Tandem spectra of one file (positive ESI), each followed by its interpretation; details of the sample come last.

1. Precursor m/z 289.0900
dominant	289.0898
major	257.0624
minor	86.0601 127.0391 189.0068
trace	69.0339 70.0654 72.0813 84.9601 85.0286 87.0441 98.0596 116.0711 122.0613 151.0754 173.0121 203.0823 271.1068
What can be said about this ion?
By mass alone: 127.0391 C6H7O3+, 87.0441 C4H7O2+, 86.0601 C4H8NO+, 72.0813 C4H10N+, 70.0654 C4H8N+. Eluted at 0.4 min.

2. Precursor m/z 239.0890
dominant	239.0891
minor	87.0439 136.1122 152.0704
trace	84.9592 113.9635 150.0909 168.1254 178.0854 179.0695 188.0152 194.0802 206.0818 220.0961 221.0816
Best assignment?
Neutral losses: C2H4O2 to 179.0695. By mass alone: 87.0439 C4H7O2+. Eluted at 0.7 min.

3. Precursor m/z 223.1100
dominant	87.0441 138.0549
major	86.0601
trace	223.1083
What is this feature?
By mass alone: 87.0441 C4H7O2+, 86.0601 C4H8NO+. Candidate ion formulas, none certain: C8H19N2O3S+, score 0.19. Eluted at 0.4 min.

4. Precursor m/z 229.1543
dominant	229.1546 [C11H21N2O3+ precursor]
minor	70.0654 [C4H8N+] 142.0862 [C7H12NO2+ (C4H9NO lost)]
trace	58.0656 [C3H8N+] 60.0812 [C3H10N+] 84.0445 [C4H6NO+] 86.0601 [C4H8NO+] 87.0440 [C4H7O2+] 97.0284 [C5H5O2+] 100.0753 [C5H10NO+] 113.9635 114.0551 [C5H8NO2+] 116.0707 [C5H10NO2+] 124.0758 [C7H10NO+] 126.0914 [C7H12NO+] 130.0497 [C5H8NO3+ (C6H13N lost)] 170.0810 [C8H12NO3+ (C3H9N lost)] 212.0910
Which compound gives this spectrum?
[M]+ of C11H21N2O3; best candidate, uncertain: Tmap, CC(C(=O)N1CCCC1C(=O)[O-])[N+](C)(C)C. Likely class: Carboxylic acids and derivatives. (p = 0.67). Eluted at 0.3 min.
Chance of each structure for C11H20N2O3 [M]+: Tmap, CC(C(=O)N1CCCC1C(=O)[O-])[N+](C)(C)C (0.67); not listed (0.33)

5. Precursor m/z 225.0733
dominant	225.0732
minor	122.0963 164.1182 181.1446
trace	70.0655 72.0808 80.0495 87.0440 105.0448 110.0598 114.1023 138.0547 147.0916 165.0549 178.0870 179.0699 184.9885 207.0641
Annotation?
Neutral losses: H2O to 207.0641. By mass alone: 114.1023 C5H12N3+, 105.0448 C6H5N2+, 87.0440 C4H7O2+, 80.0495 C5H6N+, 72.0808 C4H10N+, 70.0655 C4H8N+. Possible markers: 70.0655 (proline immonium). Eluted at 0.6 min.

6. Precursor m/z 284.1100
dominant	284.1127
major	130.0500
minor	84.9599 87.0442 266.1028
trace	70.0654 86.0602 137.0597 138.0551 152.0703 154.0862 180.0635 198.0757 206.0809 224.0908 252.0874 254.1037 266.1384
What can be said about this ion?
By mass alone: 154.0862 C8H12NO2+, 130.0500 C5H8NO3+, 87.0442 C4H7O2+, 86.0602 C4H8NO+, 70.0654 C4H8N+. Possible markers: 70.0654 (proline immonium). Eluted at 0.4 min.

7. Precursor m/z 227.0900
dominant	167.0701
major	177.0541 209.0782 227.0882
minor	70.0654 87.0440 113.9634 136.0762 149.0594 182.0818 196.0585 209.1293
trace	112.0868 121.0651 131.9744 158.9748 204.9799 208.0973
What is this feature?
Neutral losses: C2H4O2 to 167.0701. By mass alone: 121.0651 C8H9O+, 112.0868 C5H10N3+, 87.0440 C4H7O2+, 70.0654 C4H8N+. Possible markers: 70.0654 (proline immonium). Eluted at 0.5 min.

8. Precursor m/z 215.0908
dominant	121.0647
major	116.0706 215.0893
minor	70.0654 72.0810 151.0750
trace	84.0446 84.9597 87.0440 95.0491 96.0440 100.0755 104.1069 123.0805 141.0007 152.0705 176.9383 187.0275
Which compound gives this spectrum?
Neutral losses: CH2O2 + H2O to 151.0750. By mass alone: 152.0705 C8H10NO2+, 123.0805 C8H11O+, 121.0647 C8H9O+, 96.0440 C5H6NO+, 95.0491 C6H7O+, 87.0440 C4H7O2+, 84.0446 C4H6NO+, 72.0810 C4H10N+, 70.0654 C4H8N+. Eluted at 0.5 min.

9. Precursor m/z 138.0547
dominant	138.0547 [C7H8NO2+ precursor]
minor	55.0183 [C3H3O+ (C4H5NO lost)] 69.0338 [C4H5O+ (C3H3NO lost)] 72.9374 93.0699 111.0803 121.0646
trace	56.9652 67.0545 [C5H7+ (C2HNO2 lost)] 79.0543 [C6H7+ (CHNO2 lost)] 81.0700 83.0492 [C5H7O+ (C2HNO lost)] 91.0543 95.0491 [C6H7O+ (HNCO lost)] 97.0284 [C5H5O2+ (C2H3N lost)] 110.0600 [C6H8NO+ (CO lost)] 111.0440 [C6H7O2+ (HCN lost)] 113.9636
Which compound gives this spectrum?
The ion is C7H8NO2+. (p = 0.92). Eluted at 0.4 min.

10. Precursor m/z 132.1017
dominant	86.0965 [C5H12N+ (CH2O2 lost)]
major	72.9374
minor	90.9477 113.9636
trace	69.0702 [C5H9+ (CH5NO2 lost)]
Annotation?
Tentatively Isoleucine, CCC(C)C(N)C(=O)O or a related isomer (C6H13NO2, [M+H]+). (p = 0.61). Eluted at 0.4 min.
Chance of each structure for C6H13NO2 [M+H]+: Isoleucine, CCC(C)C(N)C(=O)O (0.61); Leucine, CC(C)CC(N)C(=O)O (0.06); not listed (0.33)

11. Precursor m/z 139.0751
dominant	112.0757 139.0755 [C8H11O2+ precursor]
major	55.0183 [C3H3O+ (C5H8O lost)] 93.0699 [C7H9+ (CH2O2 lost)] 111.0804 [C7H11O+ (CO lost)]
minor	69.0338 [C4H5O+ (C4H6O lost)] 72.9373 80.0496 83.0492 [C5H7O+ (C3H4O lost)] 91.0542 [C7H7+ (CH4O2 lost)] 95.0492 [C6H7O+ (C2H4O lost)] 97.0648 [C6H9O+ (C2H2O lost)] 111.0441 [C6H7O2+ (C2H4 lost)] 113.9637 116.9721 121.0647 [C8H9O+ (H2O lost)]
trace	56.9653 116.9659
Annotation?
The ion is C8H11O2+. (p = 0.99). Eluted at 0.4 min.

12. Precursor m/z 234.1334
dominant	234.1337 [C10H20NO5+ precursor]
major	86.0601 [C4H8NO+] 202.1073 [C9H16NO4+ (CH4O lost)] 216.1228 [C10H18NO4+ (H2O lost)]
minor	71.0494 [C4H7O+] 87.0441 [C4H7O2+] 98.0601 [C5H8NO+] 136.0756 [C8H10NO+ (C2H10O4 lost)] 184.0964 [C9H14NO3+ (CH6O2 lost)]
trace	68.0498 [C4H6N+] 86.0964 [C5H12N+] 116.0708 [C5H10NO2+] 128.0701 [C6H10NO2+] 146.0806 [C6H12NO3+ (C4H8O2 lost)] 154.0863 [C8H12NO2+ (C2H8O3 lost)] 166.0858 [C9H12NO2+ (CH8O3 lost)] 186.1122 [C9H16NO3+ (CH4O2 lost)] 216.0870
Which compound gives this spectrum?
C10H20NO5+; most likely C10H19NO5 as [M+H]+. No structure assigned. (p = 0.85). Eluted at 0.3 min.
Chance of each structure for C10H19NO5 [M+H]+: Hopantenic acid, CC(C)(CO)C(O)C(=O)NCCCC(=O)O (0.46); not listed (0.54)

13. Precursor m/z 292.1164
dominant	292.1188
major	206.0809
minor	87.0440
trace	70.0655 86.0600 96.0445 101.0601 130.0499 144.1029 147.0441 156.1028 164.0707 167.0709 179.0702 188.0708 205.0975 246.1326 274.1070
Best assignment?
Neutral losses: H2O to 274.1070. Candidate ion formulas, none certain: C15H18NO5+, score 0.76. Top candidate: [M+H]+ of C15H17NO5. Assuming C15H18NO5+: assigned ions: 274.1070 C15H16NO4+, 206.0809 C11H12NO3+, 188.0708 C11H10NO2+, 179.0702 C10H11O3+, 167.0709 C9H11O3+, 164.0707 C9H10NO2+, 156.1028 C8H14NO2+, 147.0441 C9H7O2+, 130.0499 C5H8NO3+, 101.0601 C5H9O2+, 96.0445 C5H6NO+, 87.0440 C4H7O2+, 86.0600 C4H8NO+, 70.0655 C4H8N+. Eluted at 0.5 min.

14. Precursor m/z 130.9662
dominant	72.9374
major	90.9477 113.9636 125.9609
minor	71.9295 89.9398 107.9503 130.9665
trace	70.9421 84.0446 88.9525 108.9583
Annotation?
Reads as inorganic or metal-containing ion. (p = 0.80). Eluted at 0.6 min.

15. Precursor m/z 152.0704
dominant	152.0705 [C8H10NO2+ precursor]
minor	134.0599 [C8H8NO+ (H2O lost)]
trace	56.9652 79.0544 [C6H7+ (C2H3NO2 lost)] 95.0602 100.0243 108.0444 [C6H6NO+ (C2H4O lost)] 109.0521 [C6H7NO+•] 110.0347 110.0599 [C6H8NO+ (C2H2O lost)] 110.9752 122.0600 [C7H8NO+ (CH2O lost)] 124.0755 [C7H10NO+ (CO lost)] 128.0191 128.0454 128.9859 129.0199 146.9964
What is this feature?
C8H10NO2+; most likely C8H9NO2 as [M+H]+. No structure assigned. (p = 0.86). Eluted at 0.3 min.

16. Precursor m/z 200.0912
dominant	200.0915 [C9H14NO4+ precursor]
major	74.0967 121.0647 [C8H9O+ (CH5NO3 lost)]
minor	70.0654 [C4H8N+] 86.0601 [C4H8NO+] 95.0490 [C6H7O+] 100.0754 [C5H10NO+] 126.0915 [C7H12NO+ (C2H2O3 lost)] 140.0705 [C7H10NO2+ (C2H4O2 lost)] 141.0542 [C7H9O3+ (C2H5NO lost)] 154.0863 [C8H12NO2+ (CH2O2 lost)] 154.1225 155.9745 168.0652 [C8H10NO3+ (CH4O lost)] 172.0968 [C8H14NO3+ (CO lost)] 177.9565 182.0806 [C9H12NO3+ (H2O lost)]
trace	85.0286 [C4H5O2+]
Identity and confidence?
The ion is C9H14NO4+. (p = 0.98). Eluted at 0.4 min.

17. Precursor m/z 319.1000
dominant	287.0734 [C10H16NaO8+ (CH4O lost)] 319.0987 [C11H20NaO9+ precursor]
minor	130.0501
trace	84.0807 85.0285 [C4H5O2+] 86.0601 87.0444 [C4H7O2+] 189.0076 207.0172 288.0776
What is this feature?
Tentative composition C11H20NaO9+. This scan alone may not settle the call. (p = 0.62). Eluted at 0.5 min.
Chance of each structure for C11H20O9 [M+Na]+: COC1OC(COC2OC(CO)C(O)C2O)C(O)C1O (0.14); COC1OC(CO)C(OC2OC(CO)C(O)C2O)C1O (0.03); COC1OCC(O)C(O)C1OC1OCC(O)C(O)C1O (0.03); COC1OC(CO)C(O)C1OC1OC(CO)C(O)C1O (0.03); not listed (0.77)

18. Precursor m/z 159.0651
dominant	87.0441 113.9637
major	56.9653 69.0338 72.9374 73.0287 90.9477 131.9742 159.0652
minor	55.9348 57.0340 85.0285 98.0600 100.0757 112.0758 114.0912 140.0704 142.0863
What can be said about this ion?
By mass alone: 98.0600 C5H8NO+, 87.0441 C4H7O2+, 85.0285 C4H5O2+, 73.0287 C3H5O2+, 69.0338 C4H5O+, 57.0340 C3H5O+. Eluted at 0.4 min.

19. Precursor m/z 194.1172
dominant	194.1173 [C11H16NO2+ precursor]
major	135.0439 [C8H7O2+ (C3H9N lost)]
minor	58.0656 [C3H8N+]
trace	94.0650 [C6H8N+] 107.0491 [C7H7O+ (C4H9NO lost)] 121.0646 [C8H9O+ (C3H7NO lost)] 148.1117 [C10H14N+ (CH2O2 lost)] 149.0595 [C9H9O2+ (C2H7N lost)] 176.1072 [C11H14NO+ (H2O lost)] 188.9245
Which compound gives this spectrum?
[M]+ of C11H16NO2; best candidate, uncertain: (4-carboxyphenyl)methyl-trimethylazanium, C[N+](C)(C)Cc1ccc(C(=O)O)cc1. (p = 0.62). Eluted at 0.6 min.
Chance of each structure for C11H16NO2 [M]+: (4-carboxyphenyl)methyl-trimethylazanium, C[N+](C)(C)Cc1ccc(C(=O)O)cc1 (0.62); (3-carboxyphenyl)methyl-trimethylazanium, C[N+](C)(C)Cc1cccc(C(=O)O)c1 (0.03); not listed (0.35)

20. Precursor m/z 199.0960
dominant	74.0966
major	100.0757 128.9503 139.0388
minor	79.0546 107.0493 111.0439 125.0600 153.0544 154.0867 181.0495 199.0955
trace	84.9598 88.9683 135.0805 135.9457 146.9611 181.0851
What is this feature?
The ion is C10H15O4+. This scan alone may not settle the call. Eluted at 0.6 min.

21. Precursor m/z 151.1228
dominant	81.0448 [C4H5N2+ (C5H10 lost)] 151.1228 [C9H15N2+ precursor]
major	71.0858 [C5H11+ (C4H4N2 lost)] 108.0807 [C7H10N+ (C2H5N lost)] 124.0756
minor	79.0542 [C6H7+ (C3H8N2 lost)] 94.0651 [C6H8N+ (C3H7N lost)] 95.0491 95.0602 [C5H7N2+ (C4H8 lost)] 105.0700 [C8H9+ (CH6N2 lost)] 107.0490 120.0808 [C8H10N+ (CH5N lost)] 122.0600 123.0441 123.0802 128.0190 134.0600 134.0960 [C9H12N+ (NH3 lost)]
Best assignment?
C9H15N2+; most likely C9H14N2 as [M+H]+. No structure assigned. (p = 0.82). Eluted at 0.5 min.

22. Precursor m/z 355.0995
dominant	355.0997 [C14H20NaO9+ precursor]
minor	192.0392 [C8H9NaO4+•] 193.0471 [C8H10NaO4+]
trace	185.0417 [C6H10NaO5+] 271.0390 324.0813 [C13H17NaO8+•]
Identity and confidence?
Tentatively Leonuriside A, COc1cc(O)cc(OC)c1OC1OC(CO)C(O)C(O)C1O or a related isomer (C14H20O9, [M+Na]+). (p = 0.52). Eluted at 0.6 min.
Chance of each structure for C14H20O9 [M+Na]+: Leonuriside A, COc1cc(O)cc(OC)c1OC1OC(CO)C(O)C(O)C1O (0.32); Koaburaside, COc1cc(OC2OC(CO)C(O)C(O)C2O)cc(OC)c1O (0.16); not listed (0.52)

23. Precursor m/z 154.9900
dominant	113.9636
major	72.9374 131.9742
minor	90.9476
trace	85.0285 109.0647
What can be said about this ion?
Reads as inorganic or metal-containing ion. (p = 0.80). Eluted at 0.6 min.

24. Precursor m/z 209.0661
dominant	105.0369 [C4H9OS+]
major	209.0647 [C8H17O2S2+ precursor]
minor	87.0262 [C4H7S+] 149.0602 162.0914 177.0544
trace	87.0440 [C4H7O2+] 120.0805 121.0648 130.0500 134.9930 [C4H7OS2+ (C4H10O lost)] 163.0758
Which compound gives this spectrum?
Tentative composition C8H17O2S2+. (p = 0.51). Eluted at 0.6 min.

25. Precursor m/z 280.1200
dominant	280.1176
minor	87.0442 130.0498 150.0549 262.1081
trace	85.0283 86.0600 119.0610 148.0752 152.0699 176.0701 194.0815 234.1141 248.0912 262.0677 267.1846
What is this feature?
Neutral losses: CH2O2 to 234.1141. Candidate ion formulas, none certain: C11H22NO5S+, score 0.67. Top candidate: [M+H]+ of C11H21NO5S. Assuming C11H22NO5S+: main product ions: 194.0815 C10H12NO3+, 176.0701 C10H10NO2+, 152.0699 C8H10NO2+, 150.0549 C8H8NO2+, 148.0752 C9H10NO+, 130.0498 C5H8NO3+, 87.0442 C4H7O2+, 86.0600 C4H8NO+, 85.0283 C4H5O2+. Eluted at 0.4 min.

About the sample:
MS platform: Q Exactive
Preparation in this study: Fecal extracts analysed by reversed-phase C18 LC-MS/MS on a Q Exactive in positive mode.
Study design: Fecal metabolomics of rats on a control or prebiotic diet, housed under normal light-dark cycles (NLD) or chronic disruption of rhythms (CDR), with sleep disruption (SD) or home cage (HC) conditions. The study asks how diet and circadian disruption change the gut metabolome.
Run type: medium control
Study: ONR Primary - Rat - fecal
